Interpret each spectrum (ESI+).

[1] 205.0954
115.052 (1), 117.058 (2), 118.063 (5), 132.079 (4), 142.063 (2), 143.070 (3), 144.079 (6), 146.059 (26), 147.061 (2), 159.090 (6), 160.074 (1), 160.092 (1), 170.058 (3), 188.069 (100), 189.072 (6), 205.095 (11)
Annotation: [M+H]+ of C11H12N2O2, probably Tryptophan, NC(Cc1c[nH]c2ccccc12)C(=O)O. Likely class: Indoles and derivatives. Elutes at 1.9 min.
Candidates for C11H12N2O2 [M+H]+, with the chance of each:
84% Tryptophan, NC(Cc1c[nH]c2ccccc12)C(=O)O
16% not listed
Peak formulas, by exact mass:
m/z 118.063 C8H8N+ from *c1c[nH]c2ccccc12
m/z 132.079 C9H10N+ from *Cc1c[nH]c2ccccc12
m/z 144.079 C10H10N+ loss of CH3NO2
m/z 146.059 C9H8NO+ loss of C2H5NO
m/z 159.090 C10H11N2+ tryptophan immonium
m/z 188.069 C11H10NO2+ loss of NH3
m/z 205.095 C11H13N2O2+ precursor

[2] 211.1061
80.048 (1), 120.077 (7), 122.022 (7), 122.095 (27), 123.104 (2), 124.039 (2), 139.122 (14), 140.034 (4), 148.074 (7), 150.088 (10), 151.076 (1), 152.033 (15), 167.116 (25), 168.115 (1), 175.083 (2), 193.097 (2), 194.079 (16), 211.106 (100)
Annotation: C10H15N2O3+; most likely C10H14N2O3 as [M+H]+. No structure assigned. Elutes at 2.1 min.
Candidates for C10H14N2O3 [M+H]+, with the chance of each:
17% NCCCCn1c(C=O)ccc1C(=O)O (in silico)
83% not listed
Peak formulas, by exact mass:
m/z 122.022 C6H4NO2+ loss of C4H11NO
m/z 122.095 C8H12N+ loss of C2H3NO3
m/z 124.039 C6H6NO2+ loss of C4H9NO
m/z 139.122 C8H15N2+ loss of C2O3
m/z 140.034 C6H6NO3+ loss of C4H9N
m/z 148.074 C9H10NO+ loss of CH5NO2
m/z 152.033 C7H6NO3+ loss of C3H9N
m/z 167.116 C9H15N2O+ loss of CO2
m/z 175.083 C10H11N2O+ loss of 2 H2O
m/z 193.097 C10H13N2O2+ loss of H2O
m/z 194.079 C10H12NO3+ loss of NH3
m/z 211.106 C10H15N2O3+ precursor

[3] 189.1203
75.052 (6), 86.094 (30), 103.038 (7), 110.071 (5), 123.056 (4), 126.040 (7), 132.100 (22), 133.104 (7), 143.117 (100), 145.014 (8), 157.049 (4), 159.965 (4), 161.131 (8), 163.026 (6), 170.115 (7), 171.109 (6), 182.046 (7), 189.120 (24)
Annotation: C8H17N2O3+; most likely C8H16N2O3 as [M+H]+. No structure assigned. Likely class: Carboxylic acids and derivatives. Elutes at 1.2 min.
Candidates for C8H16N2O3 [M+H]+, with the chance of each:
13% Gly-Ile, CCC(C)C(NC(=O)CN)C(=O)O
7% Gly-Leu, CC(C)CC(NC(=O)CN)C(=O)O
80% not listed
Peak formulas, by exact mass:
m/z 86.094 C5H12N+ loss of C3H5NO3
m/z 103.038 C4H7O3+ loss of C4H10N2
m/z 132.100 C6H14NO2+ loss of C2H3NO
m/z 143.117 C7H15N2O+ loss of CH2O2
m/z 171.109 C8H15N2O2+ loss of H2O
m/z 189.120 C8H17N2O3+ precursor

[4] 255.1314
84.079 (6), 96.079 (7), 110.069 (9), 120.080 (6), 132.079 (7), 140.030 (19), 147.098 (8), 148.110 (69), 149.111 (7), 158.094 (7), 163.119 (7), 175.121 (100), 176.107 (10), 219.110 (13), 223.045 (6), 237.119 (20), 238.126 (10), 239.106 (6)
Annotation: Tentatively pyrraline, NC(CCCCn1c(C=O)ccc1CO)C(=O)O (C12H18N2O4, [M+H]+). Likely class: Carboxylic acids and derivatives. Elutes at 1.8 min.
Candidates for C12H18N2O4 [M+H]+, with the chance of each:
62% pyrraline, NC(CCCCn1c(C=O)ccc1CO)C(=O)O
3% NCCCCC(C(=O)O)n1c(C=O)ccc1CO (in silico)
35% not listed
Peak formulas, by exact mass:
m/z 84.079 C5H10N+ loss of C7H9NO4
m/z 96.079 C6H10N+ loss of C6H9NO4
m/z 120.080 C8H10N+ loss of C4H9NO4
m/z 132.079 C9H10N+ loss of C3H9NO4
m/z 148.110 C10H14N+ loss of C2H5NO4
m/z 158.094 C11H12N+ loss of CH7NO4
m/z 175.121 C11H15N2+ loss of CH4O4
m/z 176.107 C11H14NO+ loss of CH5NO3
m/z 219.110 C12H15N2O2+ loss of 2 H2O
m/z 237.119 C12H17N2O3+ loss of H2O

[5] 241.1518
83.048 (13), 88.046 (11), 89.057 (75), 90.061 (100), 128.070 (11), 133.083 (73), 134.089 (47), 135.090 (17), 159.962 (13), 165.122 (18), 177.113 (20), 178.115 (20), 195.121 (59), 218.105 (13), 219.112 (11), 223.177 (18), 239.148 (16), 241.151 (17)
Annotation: Tentative composition C12H21N2O3+. This scan alone may not settle the call. Elutes at 2.1 min.

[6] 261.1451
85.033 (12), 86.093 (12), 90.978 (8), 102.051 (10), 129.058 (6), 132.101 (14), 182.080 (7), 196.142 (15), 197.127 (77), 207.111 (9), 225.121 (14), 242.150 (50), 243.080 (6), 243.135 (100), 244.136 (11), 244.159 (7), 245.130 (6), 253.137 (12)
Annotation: Tentative composition C11H21N2O5+. This scan alone may not settle the call. Elutes at 1.1 min.

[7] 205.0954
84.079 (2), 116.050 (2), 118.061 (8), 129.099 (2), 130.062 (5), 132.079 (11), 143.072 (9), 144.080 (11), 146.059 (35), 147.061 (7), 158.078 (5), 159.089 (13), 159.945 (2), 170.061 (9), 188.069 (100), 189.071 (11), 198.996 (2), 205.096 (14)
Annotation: [M+H]+ of C11H12N2O2, probably Tryptophan, NC(Cc1c[nH]c2ccccc12)C(=O)O. Likely class: Indoles and derivatives. Elutes at 1.8 min.
Candidates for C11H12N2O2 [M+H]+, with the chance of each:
83% Tryptophan, NC(Cc1c[nH]c2ccccc12)C(=O)O
17% not listed
Peak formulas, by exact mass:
m/z 130.062 C9H8N+ indolylmethyl (quinolinium)
m/z 132.079 C9H10N+ from *Cc1c[nH]c2ccccc12
m/z 144.080 C10H10N+ loss of CH3NO2
m/z 146.059 C9H8NO+ loss of C2H5NO
m/z 159.089 C10H11N2+ tryptophan immonium
m/z 188.069 C11H10NO2+ loss of NH3
m/z 205.096 C11H13N2O2+ precursor

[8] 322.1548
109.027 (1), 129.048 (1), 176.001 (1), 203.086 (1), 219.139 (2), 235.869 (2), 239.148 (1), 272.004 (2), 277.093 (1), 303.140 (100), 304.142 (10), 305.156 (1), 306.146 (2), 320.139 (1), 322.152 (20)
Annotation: Tentative composition C19H20N3O2+. This scan alone may not settle the call. Elutes at 2.1 min.

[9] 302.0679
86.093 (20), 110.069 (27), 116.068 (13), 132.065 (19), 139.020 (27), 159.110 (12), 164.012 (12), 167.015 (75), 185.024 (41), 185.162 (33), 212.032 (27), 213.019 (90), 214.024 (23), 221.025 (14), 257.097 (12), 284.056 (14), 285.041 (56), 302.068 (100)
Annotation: Composition C12H16NO6S+; not identified further. This scan alone may not settle the call. Elutes at 2.0 min.
Candidates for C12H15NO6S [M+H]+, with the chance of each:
11% NC(CSc1cc(CCC(=O)O)cc(O)c1O)C(=O)O (in silico)
89% not listed
Peak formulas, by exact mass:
m/z 116.068 C5H10NO2+ loss of C7H6O4S
m/z 132.065 C5H10NO3+ loss of C7H6O3S
m/z 139.020 C7H7OS+ loss of C5H9NO5
m/z 167.015 C8H7O2S+ loss of C4H9NO4
m/z 185.024 C8H9O3S+ loss of C4H7NO3
m/z 213.019 C9H9O4S+ loss of C3H7NO2
m/z 221.025 C11H9O3S+ loss of CH7NO3
m/z 284.056 C12H14NO5S+ loss of H2O
m/z 285.041 C12H13O6S+ loss of NH3
m/z 302.068 C12H16NO6S+ precursor

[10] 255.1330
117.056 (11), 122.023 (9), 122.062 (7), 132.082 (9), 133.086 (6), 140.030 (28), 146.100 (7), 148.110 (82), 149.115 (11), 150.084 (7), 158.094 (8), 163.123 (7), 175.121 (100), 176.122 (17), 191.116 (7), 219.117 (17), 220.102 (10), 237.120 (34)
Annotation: Tentatively pyrraline, NC(CCCCn1c(C=O)ccc1CO)C(=O)O (C12H18N2O4, [M+H]+). Likely class: Carboxylic acids and derivatives. Elutes at 1.8 min.
Candidates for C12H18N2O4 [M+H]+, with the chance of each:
63% pyrraline, NC(CCCCn1c(C=O)ccc1CO)C(=O)O
3% NCCCCC(C(=O)O)n1c(C=O)ccc1CO (in silico)
34% not listed
Peak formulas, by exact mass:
m/z 122.023 C6H4NO2+ loss of C6H15NO2
m/z 133.086 C6H13O3+ loss of C6H6N2O
m/z 148.110 C10H14N+ loss of C2H5NO4
m/z 158.094 C11H12N+ loss of CH7NO4
m/z 163.123 C10H15N2+ loss of C2H4O4
m/z 175.121 C11H15N2+ loss of CH4O4
m/z 191.116 C11H15N2O+ loss of CH2O2 + H2O
m/z 237.120 C12H17N2O3+ loss of H2O

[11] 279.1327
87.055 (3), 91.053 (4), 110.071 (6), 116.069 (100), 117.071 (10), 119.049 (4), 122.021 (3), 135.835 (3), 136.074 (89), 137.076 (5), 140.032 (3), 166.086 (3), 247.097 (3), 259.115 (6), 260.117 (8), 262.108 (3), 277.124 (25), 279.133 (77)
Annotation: [M+H]+ of C14H18N2O4; probably tyrosyl-proline, NC(Cc1ccc(O)cc1)C(=O)N1CCCC1C(=O)O or a near isomer. Likely class: Carboxylic acids and derivatives. Elutes at 1.9 min.
Candidates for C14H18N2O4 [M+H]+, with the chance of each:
75% tyrosyl-proline, NC(Cc1ccc(O)cc1)C(=O)N1CCCC1C(=O)O
25% not listed
Peak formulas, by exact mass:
m/z 91.053 C7H7+ loss of C7H12N2O4
m/z 116.069 C5H10NO2+ loss of C9H9NO2
m/z 119.049 C8H7O+ loss of C6H12N2O3
m/z 136.074 C8H10NO+ loss of C6H9NO3
m/z 279.133 C14H19N2O4+ precursor

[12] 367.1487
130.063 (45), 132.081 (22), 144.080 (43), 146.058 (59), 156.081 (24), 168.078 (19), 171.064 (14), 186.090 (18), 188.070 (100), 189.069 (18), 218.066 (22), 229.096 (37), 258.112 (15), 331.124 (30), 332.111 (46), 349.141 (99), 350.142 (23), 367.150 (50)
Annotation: [M+H]+ of C17H22N2O7; probably 1-beta-D-Glucopyranosyl-L-tryptophan, NC(Cc1cn(C2OC(CO)C(O)C(O)C2O)c2ccccc12)C(=O)O or a near isomer. Elutes at 1.9 min.
Candidates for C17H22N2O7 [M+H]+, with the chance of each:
30% Tryptophan 2-C-mannoside, NC(Cc1c(C2OC(CO)C(O)C(O)C2O)[nH]c2ccccc12)C(=O)O
22% 1-beta-D-Glucopyranosyl-L-tryptophan, NC(Cc1cn(C2OC(CO)C(O)C(O)C2O)c2ccccc12)C(=O)O
3% O=C(O)C1Cc2c([nH]c3ccccc23)C(C(O)C(O)C(O)C(O)CO)N1
45% not listed
Peak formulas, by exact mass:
m/z 130.063 C9H8N+
m/z 132.081 C9H10N+
m/z 144.080 C10H10N+
m/z 146.058 C9H8NO+
m/z 156.081 C11H10N+
m/z 168.078 C12H10N+ loss of C5H13NO7
m/z 171.064 C8H11O4+ loss of C9H12N2O3
m/z 186.090 C12H12NO+ loss of C5H11NO6
m/z 188.070 C11H10NO2+ loss of C6H13NO5
m/z 189.069 C15H9+ loss of C2H14N2O7
m/z 229.096 C13H13N2O2+ loss of C4H10O5
m/z 258.112 C15H16NO3+ loss of C2H7NO4
m/z 331.124 C17H19N2O5+ loss of 2 H2O
m/z 332.111 C17H18NO6+ loss of H2O + NH3
m/z 367.150 C17H23N2O7+ precursor

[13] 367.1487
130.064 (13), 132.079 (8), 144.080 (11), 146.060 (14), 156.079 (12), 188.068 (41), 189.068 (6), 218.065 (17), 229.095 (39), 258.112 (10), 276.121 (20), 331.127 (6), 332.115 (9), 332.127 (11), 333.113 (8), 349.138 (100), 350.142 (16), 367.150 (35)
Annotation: Tentatively 1-beta-D-Glucopyranosyl-L-tryptophan, NC(Cc1cn(C2OC(CO)C(O)C(O)C2O)c2ccccc12)C(=O)O (C17H22N2O7, [M+H]+). Elutes at 1.9 min.
Candidates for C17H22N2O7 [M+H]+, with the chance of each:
51% 1-beta-D-Glucopyranosyl-L-tryptophan, NC(Cc1cn(C2OC(CO)C(O)C(O)C2O)c2ccccc12)C(=O)O
49% not listed
Peak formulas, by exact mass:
m/z 130.064 C9H8N+
m/z 132.079 C9H10N+
m/z 144.080 C10H10N+
m/z 146.060 C9H8NO+
m/z 156.079 C11H10N+
m/z 188.068 C11H10NO2+ loss of C6H13NO5
m/z 218.065 C8H12NO6+ loss of C9H11NO
m/z 229.095 C13H13N2O2+ loss of C4H10O5
m/z 258.112 C15H16NO3+ loss of C2H7NO4
m/z 276.121 C15H18NO4+ loss of C2H5NO3
m/z 331.127 C17H19N2O5+ loss of 2 H2O
m/z 349.138 C17H21N2O6+ loss of H2O
m/z 367.150 C17H23N2O7+ precursor

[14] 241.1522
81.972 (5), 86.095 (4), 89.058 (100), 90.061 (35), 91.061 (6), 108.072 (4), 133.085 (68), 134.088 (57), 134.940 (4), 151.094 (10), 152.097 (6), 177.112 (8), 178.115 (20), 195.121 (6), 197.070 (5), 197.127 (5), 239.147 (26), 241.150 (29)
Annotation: Tentative composition C12H21N2O3+. This scan alone may not settle the call. Elutes at 2.1 min.
Peak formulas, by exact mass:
m/z 86.095 C5H12N+ loss of C7H9NO3
m/z 197.127 C10H17N2O2+ loss of C2H4O
m/z 241.150 C12H21N2O3+ precursor

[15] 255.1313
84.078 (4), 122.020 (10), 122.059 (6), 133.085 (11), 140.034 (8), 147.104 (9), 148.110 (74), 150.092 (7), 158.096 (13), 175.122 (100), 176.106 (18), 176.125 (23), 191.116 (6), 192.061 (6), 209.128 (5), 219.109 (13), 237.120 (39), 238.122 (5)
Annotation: Tentatively pyrraline, NC(CCCCn1c(C=O)ccc1CO)C(=O)O (C12H18N2O4, [M+H]+). Likely class: Carboxylic acids and derivatives. Elutes at 1.8 min.
Candidates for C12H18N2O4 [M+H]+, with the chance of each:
63% pyrraline, NC(CCCCn1c(C=O)ccc1CO)C(=O)O
3% NCCCCC(C(=O)O)n1c(C=O)ccc1CO (in silico)
34% not listed
Peak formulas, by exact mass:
m/z 84.078 C5H10N+ loss of C7H9NO4
m/z 122.059 C7H8NO+ loss of C5H11NO3
m/z 133.085 C6H13O3+ loss of C6H6N2O
m/z 140.034 C6H6NO3+ loss of C6H13NO
m/z 148.110 C10H14N+ loss of C2H5NO4
m/z 158.096 C11H12N+ loss of CH7NO4
m/z 175.122 C11H15N2+ loss of CH4O4
m/z 176.106 C11H14NO+ loss of CH5NO3
m/z 191.116 C11H15N2O+ loss of CH2O2 + H2O
m/z 209.128 C11H17N2O2+ loss of CH2O2
m/z 219.109 C12H15N2O2+ loss of 2 H2O
m/z 237.120 C12H17N2O3+ loss of H2O

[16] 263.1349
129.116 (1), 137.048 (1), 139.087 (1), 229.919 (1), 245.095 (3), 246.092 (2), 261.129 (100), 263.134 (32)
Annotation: Tentative composition C12H20N2NaO3+. Another ion of the same compound would help confirm this. Elutes at 2.0 min.

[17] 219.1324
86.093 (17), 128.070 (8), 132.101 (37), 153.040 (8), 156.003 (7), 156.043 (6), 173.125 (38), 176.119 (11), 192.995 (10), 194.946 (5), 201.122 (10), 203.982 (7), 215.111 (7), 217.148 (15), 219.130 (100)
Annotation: C9H19N2O4+; most likely C9H18N2O4 as [M+H]+. No structure assigned. Likely class: Carboxylic acids and derivatives. Elutes at 0.9 min.
Candidates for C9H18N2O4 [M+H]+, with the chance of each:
31% Serylleucine, CC(C)CC(NC(=O)C(N)CO)C(=O)O
9% CC(C)CC(NC(=O)C(O)CN)C(=O)O
60% not listed
Peak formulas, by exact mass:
m/z 128.070 C6H10NO2+ loss of C3H9NO2
m/z 132.101 C6H14NO2+ loss of C3H5NO2
m/z 173.125 C8H17N2O2+ loss of CH2O2
m/z 201.122 C9H17N2O3+ loss of H2O
m/z 219.130 C9H19N2O4+ precursor

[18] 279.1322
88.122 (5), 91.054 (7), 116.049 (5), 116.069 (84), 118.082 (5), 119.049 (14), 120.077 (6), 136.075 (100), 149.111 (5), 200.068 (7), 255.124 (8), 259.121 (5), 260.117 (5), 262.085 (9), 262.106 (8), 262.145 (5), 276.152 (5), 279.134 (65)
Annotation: Tentatively tyrosyl-proline, NC(Cc1ccc(O)cc1)C(=O)N1CCCC1C(=O)O or a related isomer (C14H18N2O4, [M+H]+). Likely class: Carboxylic acids and derivatives. Elutes at 1.8 min.
Candidates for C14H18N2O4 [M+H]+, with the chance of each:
45% tyrosyl-proline, NC(Cc1ccc(O)cc1)C(=O)N1CCCC1C(=O)O
55% not listed
Peak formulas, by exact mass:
m/z 91.054 C7H7+ loss of C7H12N2O4
m/z 116.049 C8H6N+ loss of C6H13NO4
m/z 116.069 C5H10NO2+ loss of C9H9NO2
m/z 119.049 C8H7O+ loss of C6H12N2O3
m/z 136.075 C8H10NO+ loss of C6H9NO3
m/z 200.068 C12H10NO2+ loss of C2H9NO2
m/z 262.106 C14H16NO4+ loss of NH3
m/z 279.134 C14H19N2O4+ precursor

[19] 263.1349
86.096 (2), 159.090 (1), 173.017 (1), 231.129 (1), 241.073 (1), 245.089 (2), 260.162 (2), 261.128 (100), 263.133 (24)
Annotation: Tentative composition C12H20N2NaO3+. Another ion of the same compound would help confirm this. Elutes at 2.1 min.

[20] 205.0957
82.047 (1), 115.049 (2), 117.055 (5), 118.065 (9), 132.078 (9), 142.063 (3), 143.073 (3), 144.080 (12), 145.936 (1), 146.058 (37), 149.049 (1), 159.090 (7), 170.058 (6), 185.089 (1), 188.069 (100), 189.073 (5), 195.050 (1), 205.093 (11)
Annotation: [M+H]+ of C11H12N2O2, probably Tryptophan, NC(Cc1c[nH]c2ccccc12)C(=O)O. Likely class: Indoles and derivatives. Elutes at 1.8 min.
Candidates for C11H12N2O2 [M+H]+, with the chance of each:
83% Tryptophan, NC(Cc1c[nH]c2ccccc12)C(=O)O
17% not listed
Peak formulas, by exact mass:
m/z 118.065 C8H8N+ from *c1c[nH]c2ccccc12
m/z 132.078 C9H10N+ from *Cc1c[nH]c2ccccc12
m/z 144.080 C10H10N+ loss of CH3NO2
m/z 146.058 C9H8NO+ loss of C2H5NO
m/z 159.090 C10H11N2+ tryptophan immonium
m/z 170.058 C11H8NO+ loss of H2O + NH3
m/z 188.069 C11H10NO2+ loss of NH3
m/z 205.093 C11H13N2O2+ precursor

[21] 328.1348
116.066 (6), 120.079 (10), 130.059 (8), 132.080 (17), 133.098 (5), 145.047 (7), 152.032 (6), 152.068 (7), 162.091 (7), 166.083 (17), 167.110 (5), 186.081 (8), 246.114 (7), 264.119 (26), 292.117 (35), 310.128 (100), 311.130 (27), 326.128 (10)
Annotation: C15H22NO7+; most likely C15H21NO7 as [M+H]+. No structure assigned. This scan alone may not settle the call. Elutes at 1.1 min.
Candidates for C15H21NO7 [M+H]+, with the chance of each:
4% NC(Cc1ccccc1)C(=O)OCC1OC(O)(CO)C(O)C1O
4% NC(Cc1ccccc1)C(=O)OCC(=O)C(O)C(O)C(O)CO
4% NC(Cc1ccccc1)C(=O)OCC1(O)OC(CO)C(O)C1O
3% NC(Cc1ccccc1)C(=O)OC(C(O)C=O)C(O)C(O)CO
3% O=CC(NC(Cc1ccccc1)C(=O)O)C(O)C(O)C(O)CO
82% not listed
Peak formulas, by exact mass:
m/z 120.079 C8H10N+
m/z 132.080 C9H10N+ loss of C6H12O7
m/z 145.047 C6H9O4+ loss of C9H13NO3
m/z 152.032 C7H6NO3+ loss of C8H16O4
m/z 152.068 C8H10NO2+ loss of C7H12O5
m/z 162.091 C10H12NO+ loss of C5H10O6
m/z 166.083 C9H12NO2+ loss of C6H10O5
m/z 264.119 C14H18NO4+ loss of CH2O2 + H2O
m/z 292.117 C15H18NO5+ loss of 2 H2O
m/z 310.128 C15H20NO6+ loss of H2O

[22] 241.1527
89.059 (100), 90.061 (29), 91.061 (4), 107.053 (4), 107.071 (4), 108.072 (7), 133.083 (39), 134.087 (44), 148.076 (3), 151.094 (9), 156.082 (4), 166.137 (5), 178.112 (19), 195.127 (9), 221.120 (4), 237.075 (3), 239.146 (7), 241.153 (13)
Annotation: Tentative composition C12H21N2O3+. This scan alone may not settle the call. Elutes at 2.1 min.

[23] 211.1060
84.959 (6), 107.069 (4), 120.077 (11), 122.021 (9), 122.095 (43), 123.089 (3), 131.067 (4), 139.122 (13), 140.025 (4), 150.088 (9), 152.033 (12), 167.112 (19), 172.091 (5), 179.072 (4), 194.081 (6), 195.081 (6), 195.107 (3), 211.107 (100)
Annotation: Tentative composition C10H15N2O3+. This scan alone may not settle the call. Elutes at 2.1 min.
Peak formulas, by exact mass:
m/z 107.069 C4H11O3+ loss of C6H4N2
m/z 122.095 C8H12N+ loss of C2H3NO3
m/z 123.089 C7H11N2+ loss of C3H4O3
m/z 139.122 C8H15N2+ loss of C2O3
m/z 150.088 C9H12NO+ loss of CH3NO2
m/z 152.033 C7H6NO3+ loss of C3H9N
m/z 194.081 C10H12NO3+ loss of NH3
m/z 211.107 C10H15N2O3+ precursor

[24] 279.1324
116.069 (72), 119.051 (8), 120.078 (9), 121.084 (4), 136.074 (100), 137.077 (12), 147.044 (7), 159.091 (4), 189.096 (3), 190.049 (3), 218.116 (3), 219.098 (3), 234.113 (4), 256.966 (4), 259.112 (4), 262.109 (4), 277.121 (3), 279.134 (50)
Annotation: [M+H]+ of C14H18N2O4; probably tyrosyl-proline, NC(Cc1ccc(O)cc1)C(=O)N1CCCC1C(=O)O or a near isomer. Likely class: Carboxylic acids and derivatives. Elutes at 1.8 min.
Candidates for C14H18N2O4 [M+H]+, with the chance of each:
75% tyrosyl-proline, NC(Cc1ccc(O)cc1)C(=O)N1CCCC1C(=O)O
25% not listed
Peak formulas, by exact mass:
m/z 116.069 C5H10NO2+ loss of C9H9NO2
m/z 120.078 C8H10N+ loss of C6H9NO4
m/z 136.074 C8H10NO+ loss of C6H9NO3
m/z 147.044 C9H7O2+ loss of C5H12N2O2
m/z 279.134 C14H19N2O4+ precursor

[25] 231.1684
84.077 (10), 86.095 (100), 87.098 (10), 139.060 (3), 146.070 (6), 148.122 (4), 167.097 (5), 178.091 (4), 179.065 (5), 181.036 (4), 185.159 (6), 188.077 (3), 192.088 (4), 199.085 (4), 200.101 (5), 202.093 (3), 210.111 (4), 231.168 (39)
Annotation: C11H23N2O3+; most likely C11H22N2O3 as [M+H]+. No structure assigned. Likely class: Carboxylic acids and derivatives. Elutes at 1.8 min.
Peak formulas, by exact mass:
m/z 86.095 C5H12N+ loss of C6H11NO3
m/z 231.168 C11H23N2O3+ precursor

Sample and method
Species: Homo sapiens
Acquired on: maXis impact HD
Extract: 90% ethanol-water
Material: stool (fecal swab)
Method: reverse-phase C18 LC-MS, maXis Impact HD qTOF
Project: American Gut Phase 1 - Metabolomics
